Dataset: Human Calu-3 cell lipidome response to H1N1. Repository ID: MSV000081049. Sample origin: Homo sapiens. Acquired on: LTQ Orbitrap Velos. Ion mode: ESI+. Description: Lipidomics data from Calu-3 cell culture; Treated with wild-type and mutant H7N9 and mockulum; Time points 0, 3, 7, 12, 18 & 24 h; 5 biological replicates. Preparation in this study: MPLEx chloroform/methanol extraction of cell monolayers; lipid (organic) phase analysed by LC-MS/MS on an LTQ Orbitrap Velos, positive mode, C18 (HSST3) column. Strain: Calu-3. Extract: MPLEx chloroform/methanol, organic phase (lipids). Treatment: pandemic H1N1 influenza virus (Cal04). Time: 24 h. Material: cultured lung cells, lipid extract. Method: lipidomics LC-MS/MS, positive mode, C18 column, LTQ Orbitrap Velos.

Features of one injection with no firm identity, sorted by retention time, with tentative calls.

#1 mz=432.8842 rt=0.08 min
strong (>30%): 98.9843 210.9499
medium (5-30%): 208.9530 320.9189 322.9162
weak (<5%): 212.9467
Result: Reads as inorganic or metal-containing ion. Estimated probability 0.80.

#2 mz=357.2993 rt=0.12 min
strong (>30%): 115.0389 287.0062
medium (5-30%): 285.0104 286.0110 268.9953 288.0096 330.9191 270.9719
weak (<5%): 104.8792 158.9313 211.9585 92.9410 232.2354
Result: Likely formula C21H40O4 ([M+H]+, ion C21H41O4+).

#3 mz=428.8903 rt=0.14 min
strong (>30%): 98.9841 208.9526 [C3H8Cl2O4P+]
medium (5-30%): 359.0277 341.0170 318.9214 149.0446
Result: [M+H]+ of C9H15Cl6O4P; probably Tris(1,3-dichloro-2-propyl) phosphate, O=P(OC(CCl)CCl)(OC(CCl)CCl)OC(CCl)CCl or a near isomer. Estimated probability 0.77.
Chance of each structure for C9H15Cl6O4P [M+H]+: Tris(1,3-dichloro-2-propyl) phosphate, O=P(OC(CCl)CCl)(OC(CCl)CCl)OC(CCl)CCl (0.40); something else (0.60)

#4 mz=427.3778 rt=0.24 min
strong (>30%): 111.0440 [C6H7O2+] 129.0545 [C6H9O3+] 101.0597 [C5H9O2+] 136.0616
medium (5-30%): 306.8523 269.2103 [C16H29O3+] 328.8328 348.0693 147.0652 [C6H11O4+]
weak (<5%): 164.9204 104.1291 212.9409 425.3338 188.9410 293.8600 145.8088 156.0787 172.8522
Result: Likely formula C26H50O4 ([M+H]+, ion C26H51O4+). Likely class: Fatty Acyls. Estimated probability 0.96.
Chance of each structure for C26H50O4 [M+H]+: bis(8-methylnonyl) hexanedioate, CC(C)CCCCCCCOC(=O)CCCCC(=O)OCCCCCCCC(C)C (0.21); didecyl hexanedioate, CCCCCCCCCCOC(=O)CCCCC(=O)OCCCCCCCCCC (0.08); bis(5-methyl-2-propan-2-ylhexyl) hexanedioate, CC(C)CCC(COC(=O)CCCCC(=O)OCC(CCC(C)C)C(C)C)C(C)C (0.03); something else (0.68)

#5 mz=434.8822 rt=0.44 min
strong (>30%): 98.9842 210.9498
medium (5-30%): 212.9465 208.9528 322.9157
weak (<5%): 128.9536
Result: Reads as inorganic or metal-containing ion. Estimated probability 0.80.

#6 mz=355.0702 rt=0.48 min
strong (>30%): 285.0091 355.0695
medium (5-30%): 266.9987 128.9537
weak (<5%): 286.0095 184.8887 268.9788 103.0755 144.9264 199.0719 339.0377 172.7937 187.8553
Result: Reads as siloxane background ion. Estimated probability 0.95.

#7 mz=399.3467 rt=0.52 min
strong (>30%): 199.0727 111.0441 [C6H7O2+] 129.0546 [C6H9O3+] 101.0597 [C5H9O2+] 299.1616
medium (5-30%): 255.1957 [C15H27O3+] 98.9841 128.9527 101.0961 [C6H13O+] 143.0103 147.0652 [C6H11O4+] 380.4413 317.0003 333.2429
weak (<5%): 92.9018
Result: Composition C24H47O4+; not identified further. Likely class: Fatty Acyls. Estimated probability 0.97.

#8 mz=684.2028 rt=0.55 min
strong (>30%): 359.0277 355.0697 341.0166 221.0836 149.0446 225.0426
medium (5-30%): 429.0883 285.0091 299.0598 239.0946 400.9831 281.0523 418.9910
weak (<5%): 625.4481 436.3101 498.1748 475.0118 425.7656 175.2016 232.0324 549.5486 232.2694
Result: Reads as siloxane background ion. Estimated probability 0.95.

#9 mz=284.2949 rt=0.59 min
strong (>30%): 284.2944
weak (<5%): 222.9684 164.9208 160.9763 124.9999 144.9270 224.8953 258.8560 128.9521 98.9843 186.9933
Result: Reads as inorganic or metal-containing ion. Estimated probability 0.80.

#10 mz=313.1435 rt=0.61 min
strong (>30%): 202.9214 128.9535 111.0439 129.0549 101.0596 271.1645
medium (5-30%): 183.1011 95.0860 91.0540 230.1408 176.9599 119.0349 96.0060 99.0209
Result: Best ion formula, uncertain: C19H21O4+. A better scan would help confirm this.

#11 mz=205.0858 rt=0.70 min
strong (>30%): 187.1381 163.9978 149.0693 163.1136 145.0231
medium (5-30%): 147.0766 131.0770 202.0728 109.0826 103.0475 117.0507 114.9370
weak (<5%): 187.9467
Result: Best ion formula, uncertain: C12H13O3+. A better scan would help confirm this. Some main peaks are unassigned, so the spectrum may be mixed.

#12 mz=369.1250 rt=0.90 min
strong (>30%): 369.1246 [C21H22O4P+ precursor] 327.0775 [C18H16O4P+]
medium (5-30%): 128.9537
weak (<5%): 342.8617 149.0444 206.9755 284.8662
Result: [M+H]+ of C21H21O4P; best candidate, uncertain: 2-Isopropylphenyl diphenyl phosphate, CC(C)c1ccccc1OP(=O)(Oc1ccccc1)Oc1ccccc1. A better scan would help confirm this. Estimated probability 0.62.
Chance of each structure for C21H21O4P [M+H]+: 2-Isopropylphenyl diphenyl phosphate, CC(C)c1ccccc1OP(=O)(Oc1ccccc1)Oc1ccccc1 (0.62); diphenyl (4-propan-2-ylphenyl) phosphate, CC(C)c1ccc(OP(=O)(Oc2ccccc2)Oc2ccccc2)cc1 (0.06); something else (0.32)

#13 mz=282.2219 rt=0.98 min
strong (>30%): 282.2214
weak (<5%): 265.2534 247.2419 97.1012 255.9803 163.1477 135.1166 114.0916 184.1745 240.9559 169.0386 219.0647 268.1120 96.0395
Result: Small ions: 163.1477 C12H19+, 135.1166 C10H15+, 97.1012 C7H13+. No confident formula. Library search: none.

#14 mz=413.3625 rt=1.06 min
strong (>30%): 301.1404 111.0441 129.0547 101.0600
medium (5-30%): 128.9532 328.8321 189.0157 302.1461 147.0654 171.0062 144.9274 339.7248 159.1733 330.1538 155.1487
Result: Likely formula C25H48O4 ([M+H]+, ion C25H49O4+).

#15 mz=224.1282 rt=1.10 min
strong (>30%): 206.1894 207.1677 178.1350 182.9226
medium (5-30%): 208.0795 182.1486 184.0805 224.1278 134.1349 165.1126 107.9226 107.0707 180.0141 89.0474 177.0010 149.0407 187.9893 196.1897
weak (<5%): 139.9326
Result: Composition C12H18NO3+; not identified further. A better scan would help confirm this. Some main peaks are unassigned, so the spectrum may be mixed.

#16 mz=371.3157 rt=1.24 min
strong (>30%): 129.0545 [C6H9O3+] 111.0440 [C6H7O2+] 355.0694 285.0089 101.0597 [C5H9O2+]
medium (5-30%): 147.0648 [C6H11O4+] 128.9532 195.0344 266.9998 260.8797 244.9565
weak (<5%): 263.9475 138.0549 353.3127 195.1319 276.1025 110.0166
Result: Likely Di(2-ethylhexyl) adipate, CCCCC(CC)COC(=O)CCCCC(=O)OCC(CC)CCCC (C22H42O4, [M+H]+). A better scan would help confirm this. Estimated probability 0.75.
Chance of each structure for C22H42O4 [M+H]+: Di(2-ethylhexyl) adipate, CCCCC(CC)COC(=O)CCCCC(=O)OCC(CC)CCCC (0.75); Dioctyl adipate, CCCCCCCCOC(=O)CCCCC(=O)OCCCCCCCC (0.05); something else (0.20)

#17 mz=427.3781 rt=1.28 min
strong (>30%): 111.0440 [C6H7O2+] 129.0544 [C6H9O3+] 101.0596 [C5H9O2+]
medium (5-30%): 136.0613 147.0650 [C6H11O4+] 269.2104 [C16H29O3+] 328.8329
weak (<5%): 128.9535 348.0659 198.9553 164.9240 108.0669 233.9443 190.2229
Result: Likely formula C26H50O4 ([M+H]+, ion C26H51O4+). Likely class: Fatty Acyls. Estimated probability 0.99.
Chance of each structure for C26H50O4 [M+H]+: bis(8-methylnonyl) hexanedioate, CC(C)CCCCCCCOC(=O)CCCCC(=O)OCCCCCCCC(C)C (0.21); didecyl hexanedioate, CCCCCCCCCCOC(=O)CCCCC(=O)OCCCCCCCCCC (0.08); bis(5-methyl-2-propan-2-ylhexyl) hexanedioate, CC(C)CCC(COC(=O)CCCCC(=O)OCC(CCC(C)C)C(C)C)C(C)C (0.03); something else (0.68)

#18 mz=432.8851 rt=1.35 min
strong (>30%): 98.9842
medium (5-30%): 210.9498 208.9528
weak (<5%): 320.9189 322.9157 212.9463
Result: Reads as inorganic or metal-containing ion. Estimated probability 0.80.

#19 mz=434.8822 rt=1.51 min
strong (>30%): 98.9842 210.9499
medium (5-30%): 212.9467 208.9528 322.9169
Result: Reads as inorganic or metal-containing ion. Estimated probability 0.80.

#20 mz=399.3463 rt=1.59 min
strong (>30%): 111.0440 [C6H7O2+] 199.0725 129.0545 [C6H9O3+] 299.1606 101.0596 [C5H9O2+]
medium (5-30%): 255.1940 [C15H27O3+] 128.9529 143.0107 147.0653 [C6H11O4+] 101.0960 [C6H13O+] 202.9216 98.9847
weak (<5%): 271.0013 235.0169
Result: Likely formula C24H46O4 ([M+H]+, ion C24H47O4+). Likely class: Fatty Acyls. Estimated probability 0.97.
Chance of each structure for C24H46O4 [M+H]+: bis(7-methyloctyl) hexanedioate, CC(C)CCCCCCOC(=O)CCCCC(=O)OCCCCCCC(C)C (0.13); bis(3,5,5-trimethylhexyl) hexanedioate, CC(CCOC(=O)CCCCC(=O)OCCC(C)CC(C)(C)C)CC(C)(C)C (0.05); dinonyl hexanedioate, CCCCCCCCCOC(=O)CCCCC(=O)OCCCCCCCCC (0.04); something else (0.78)

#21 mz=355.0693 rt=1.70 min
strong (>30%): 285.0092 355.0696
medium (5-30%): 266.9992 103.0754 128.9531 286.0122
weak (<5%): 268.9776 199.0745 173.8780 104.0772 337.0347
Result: Reads as siloxane background ion. Estimated probability 0.95.

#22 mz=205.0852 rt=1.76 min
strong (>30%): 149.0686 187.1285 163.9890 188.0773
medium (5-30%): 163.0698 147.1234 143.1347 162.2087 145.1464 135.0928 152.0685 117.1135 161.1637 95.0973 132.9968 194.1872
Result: Reads as inorganic or metal-containing ion. A better scan would help confirm this. Estimated probability 0.77.
